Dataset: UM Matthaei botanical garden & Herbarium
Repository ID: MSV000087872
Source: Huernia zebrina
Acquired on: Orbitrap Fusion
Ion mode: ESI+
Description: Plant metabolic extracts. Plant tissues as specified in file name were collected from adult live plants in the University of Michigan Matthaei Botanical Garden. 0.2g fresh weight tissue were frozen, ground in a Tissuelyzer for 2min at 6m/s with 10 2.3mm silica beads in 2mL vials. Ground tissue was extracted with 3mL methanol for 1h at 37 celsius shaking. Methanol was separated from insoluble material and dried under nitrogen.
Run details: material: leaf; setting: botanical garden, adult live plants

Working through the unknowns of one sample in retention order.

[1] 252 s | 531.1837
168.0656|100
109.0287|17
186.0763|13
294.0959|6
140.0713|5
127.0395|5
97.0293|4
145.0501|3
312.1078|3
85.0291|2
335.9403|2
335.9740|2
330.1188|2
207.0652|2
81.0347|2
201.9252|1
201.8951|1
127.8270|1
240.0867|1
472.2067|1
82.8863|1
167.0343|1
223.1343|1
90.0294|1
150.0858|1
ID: Fragments with one fitting formula: 140.0713 C7H10NO2+, 109.0287 C6H5O2+. Tentative formulas, best first: C22H31N2O13+ 0.08.

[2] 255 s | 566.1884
181.0495|100 "C9H9O4+"
210.0761|89 "C10H12NO4+"
192.0655|72 "C10H10NO3+"
164.0703|34 "C9H10NO2+"
390.1172|13 "C19H20NO8+"
342.1198|11 "C15H20NO8+"
336.1070|11 "C16H18NO7+"
213.0758|10 "C10H13O5+"
360.1295|8 "C15H22NO9+"
97.0288|8 "C5H5O2+"
127.0390|7
534.1600|6 "C25H28NO12+"
180.0652|5 "C9H10NO3+"
109.0288|5 "C6H5O2+"
219.1733|5
85.0290|4 "C4H5O2+"
146.0610|4
354.1193|4
318.0951|4
223.1334|3
237.1859|3
137.0958|3
324.1072|3
264.7848|3
167.0343|3
407.7093|3
225.1472|3
129.0552|2
205.1226|2
310.0534|2
206.0810|2
ID: Tentative composition C26H32NO13+.

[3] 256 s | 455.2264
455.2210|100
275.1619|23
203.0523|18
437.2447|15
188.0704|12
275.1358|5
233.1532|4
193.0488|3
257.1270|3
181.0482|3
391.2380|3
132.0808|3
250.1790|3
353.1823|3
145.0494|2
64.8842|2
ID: Mass differences fit C6H12O6 to 275.1619. Fragments with one fitting formula: 132.0808 C9H10N+.

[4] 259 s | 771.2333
397.1104|100 "C16H22NaO10+"
235.0576|40 "C10H12NaO5+"
203.0314|12 "C9H8NaO4+"
185.0418|3
ID: Tentative composition C32H44NaO20+.

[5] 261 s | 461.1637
461.1634|100 "C18H30NaO12+ precursor"
429.0904|23
399.1629|12 "C17H28NaO9+"
401.1427|5 "C16H26NaO10+"
281.2268|5
155.1063|4 "C9H15O2+"
145.0496|4
127.0389|3
137.0964|3 "C9H13O+"
443.3228|3
317.1192|3
85.0289|2 "C4H5O2+"
103.0393|2 "C4H7O3+"
181.0487|2 "C9H9O4+"
279.2130|2
169.0495|2 "C8H9O4+"
308.1668|2
163.0601|2 "C6H11O5+"
118.1525|2
57.0052|2
79.8774|1
ID: Tentative composition C18H30NaO12+. A better scan would help confirm this.

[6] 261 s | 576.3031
215.1431|100 "C15H19O+"
199.1480|65 "C15H19+"
197.1325|44 "C15H17+"
85.0291|23 "C4H5O2+"
129.0547|13 "C6H9O3+"
377.1958|12
239.1433|12 "C17H19O+"
281.1528|11 "C19H21O2+"
299.1648|10 "C19H23O3+"
343.1897|10
71.0500|6 "C4H7O+"
157.1014|5 "C12H13+"
237.9772|5
257.1537|5 "C17H21O2+"
192.9744|5
147.0654|4 "C6H11O4+"
83.0747|4
107.0706|4
ID: Ion C27H46NO12+, likely [M+NH4]+ of C27H42O12; structure open. A better scan would help confirm this.

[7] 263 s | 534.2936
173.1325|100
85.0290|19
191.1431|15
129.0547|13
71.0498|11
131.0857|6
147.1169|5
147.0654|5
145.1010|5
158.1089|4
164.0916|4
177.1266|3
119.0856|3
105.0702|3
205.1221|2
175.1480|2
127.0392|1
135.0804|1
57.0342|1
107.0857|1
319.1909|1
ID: Fragments with one fitting formula: 173.1325 C13H17+, 147.1169 C11H15+, 131.0857 C10H11+, 129.0547 C6H9O3+, 85.0290 C4H5O2+, 71.0498 C4H7O+. Tentative formulas, best first: C25H44NO11+ 0.18.

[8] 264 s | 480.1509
146.0601|100 "C9H8NO+"
164.0706|70 "C9H10NO2+"
308.1128|48 "C15H18NO6+"
290.1022|39 "C15H16NO5+"
462.1392|22 "C22H24NO10+"
480.1501|12 "C22H26NO11+ precursor"
109.0287|10 "C6H5O2+"
97.0288|7 "C5H5O2+"
127.0392|6
326.1236|5 "C15H20NO7+"
81.0341|5 "C5H5O+"
182.0812|5 "C9H12NO3+"
444.1298|5 "C22H22NO9+"
85.0290|2
145.0495|2
207.0652|2
137.0236|2
69.0341|2
155.0340|2
99.0445|2
ID: Ion C22H26NO11+, likely [M+H]+ of C22H25NO11; structure open.

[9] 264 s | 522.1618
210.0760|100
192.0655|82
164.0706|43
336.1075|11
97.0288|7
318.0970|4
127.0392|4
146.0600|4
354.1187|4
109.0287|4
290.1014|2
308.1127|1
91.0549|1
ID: Tentative formulas, best first: C24H28NO12+ 0.70. If right, neutral C24H24O12, [M+NH4]+. Under C24H28NO12+: fragments: 354.1187 C16H20NO8+, 336.1075 C16H18NO7+, 318.0970 C16H16NO6+, 210.0760 C10H12NO4+, 192.0655 C10H10NO3+, 164.0706 C9H10NO2+, 97.0288 C5H5O2+.

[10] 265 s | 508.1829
148.0757|100 "C9H10NO+"
166.0862|36 "C9H12NO2+"
149.0598|19 "C9H9O2+"
292.1182|12 "C15H18NO5+"
310.1278|7 "C15H20NO6+"
97.0288|6 "C5H5O2+"
109.0288|5 "C6H5O2+"
274.1071|5 "C15H16NO4+"
167.0340|5 "C8H7O4+"
127.0388|4
181.0497|4
335.9930|3
81.0339|3
131.0496|2
171.8952|2
70.9952|2
392.7780|2
98.0122|2
54.0496|1
ID: Ion C24H30NO11+, likely [M+H]+ of C24H29NO11; structure open. A better scan would help confirm this.
Ranked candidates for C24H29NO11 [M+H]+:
- COc1c2c(nc3ccccc13)OC(C(C)(C)OC1OC(COC(=O)CC(=O)O)C(O)C(O)C1O)C2 (in silico) 7%
- COc1c2c(nc3ccccc13)OC(C)(C)C(OC1OC(COC(=O)CC(=O)O)C(O)C(O)C1O)C2 (in silico) 5%
- something else 88%

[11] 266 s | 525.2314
525.2311|100 "C24H38NaO11+ precursor"
181.0495|19 "C9H9O4+"
182.0529|11
507.1689|10
309.1162|3 "C10H22NaO9+"
285.1851|3 "C19H25O2+"
308.1135|2
489.1568|2
146.0602|1
147.0636|1
164.0710|1
291.1062|1
471.1538|1
165.0740|1
ID: Ion C24H38NaO11+, likely [M+Na]+ of C24H38O11; structure open. A better scan would help confirm this.

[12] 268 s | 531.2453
207.1378|100 "C13H19O2+"
127.0390|56
145.0495|51
163.0601|44 "C6H11O5+"
85.0290|39 "C4H5O2+"
103.0394|31 "C4H7O3+"
149.0957|24 "C10H13O+"
189.1275|22 "C13H17O+"
207.0656|14 "C11H11O4+"
531.2430|14 "C25H39O12+ precursor"
95.0860|13 "C7H11+"
161.1327|11 "C12H17+"
123.0805|11 "C8H11O+"
97.0291|10 "C5H5O2+"
137.0957|8 "C9H13O+"
307.1034|7 "C12H19O9+"
135.1171|6 "C10H15+"
369.1923|6 "C19H29O7+"
253.0714|5 "C12H13O6+"
165.1283|5 "C11H17O+"
187.0595|5 "C8H11O5+"
163.1118|5 "C11H15O+"
109.0287|5 "C6H5O2+"
271.0800|5
205.1226|5 "C13H17O2+"
147.1165|4 "C11H15+"
336.0299|4
166.0509|4
85.0655|4
286.3573|4
83.0498|4
165.0915|3
357.8235|3
69.0342|3
69.0707|3
ID: Ion C25H39O12+, likely [M+H]+ of C25H38O12; structure open.

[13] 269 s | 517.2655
133.1012|100 "C10H13+"
191.1429|98 "C13H19O+"
209.1535|41 "C13H21O2+"
137.0961|38 "C9H13O+"
149.1325|10 "C11H17+"
85.0289|5 "C4H5O2+"
173.1324|5 "C13H17+"
135.0804|5 "C9H11O+"
107.0859|4
163.1481|3
71.0498|3
129.0547|2
121.1014|2
109.1017|2
109.0651|1
147.0651|1
147.1168|1
ID: Tentatively Gusanlungionoside A, CC1=CC(=O)CC(C)(C)C1C=CC(C)OC1OC(CO)C(O)C(O)C1OC1OC(C)C(O)C(O)C1O or a related isomer (C25H40O11, [M+H]+). Likely class: Fatty Acyls.
Ranked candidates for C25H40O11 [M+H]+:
- Gusanlungionoside A, CC1=CC(=O)CC(C)(C)C1C=CC(C)OC1OC(CO)C(O)C(O)C1OC1OC(C)C(O)C(O)C1O 6%
- Eriojaposide B, CC1=CC(=O)CC(C)(C)C1C=CC(C)OC1OC(COC2OC(C)C(O)C(O)C2O)C(O)C(O)C1O 4%
- something else 90%

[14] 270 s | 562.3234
191.1430|100 "C13H19O+"
133.1013|65 "C10H13+"
209.1534|64 "C13H21O2+"
137.0961|20 "C9H13O+"
149.1324|7 "C11H17+"
233.1530|3
173.1323|3
85.0291|3
135.0806|3
562.3289|3 "C27H48NO11+ precursor"
371.2061|3
107.0862|2
215.1439|2
121.1010|2
129.0541|1
109.1016|1
79.1115|1
54.0504|1
ID: Tentative composition C27H48NO11+. Another ion of the same compound would help confirm this.

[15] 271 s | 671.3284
269.1899|100 "C19H25O+"
287.2005|20 "C19H27O2+"
311.2005|11 "C21H27O2+"
449.2531|4 "C25H37O7+"
145.0495|4
85.0291|3
127.0391|3
329.2112|3
491.2651|2
205.0704|2
97.0287|1
251.1793|1
109.0287|1
173.0959|1
187.0601|1
ID: Ion C33H51O14+, likely [M+H]+ of C33H50O14; structure open. Likely class: Prenol lipids.

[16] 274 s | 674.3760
297.2213|100 "C21H29O+"
315.2318|86 "C21H31O2+"
85.0290|31 "C4H5O2+"
145.0496|28
203.1794|28 "C15H23+"
279.2107|25 "C21H27+"
175.1481|23 "C13H19+"
127.0391|15
163.0600|10 "C6H11O5+"
215.1429|8 "C15H19O+"
97.0289|7 "C5H5O2+"
85.0653|7 "C5H9O+"
223.1480|6 "C17H19+"
149.1327|3
147.1167|3
121.1015|3
159.1170|3
253.1960|2
205.1219|2
201.1640|2
171.1169|2
109.0286|2
241.1581|2
151.1118|2
167.1068|2
133.1012|2
99.0443|2
197.1324|1
91.0396|1
259.1691|1
135.1169|1
81.0705|1
107.0857|1
185.1324|1
95.0860|1
255.1737|1
ID: Tentatively Carumbelloside I, CC(=O)C1CCC2(O)C3CC=C4CC(OC5OC(COC6OC(CO)C(O)C(O)C6O)C(O)C(O)C5O)CCC4(C)C3CCC12C or a related isomer (C33H52O13, [M+NH4]+). Likely class: Steroids and steroid derivatives.
Ranked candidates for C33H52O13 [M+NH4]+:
- Carumbelloside I, CC(=O)C1CCC2(O)C3CC=C4CC(OC5OC(COC6OC(CO)C(O)C(O)C6O)C(O)C(O)C5O)CCC4(C)C3CCC12C 18%
- CC(=O)C1CCC2(O)C3CC=C4CC(OC5OC(CO)C(OC6OC(CO)C(O)C(O)C6O)C(O)C5O)CCC4(C)C3CCC12C 16%
- something else 66%
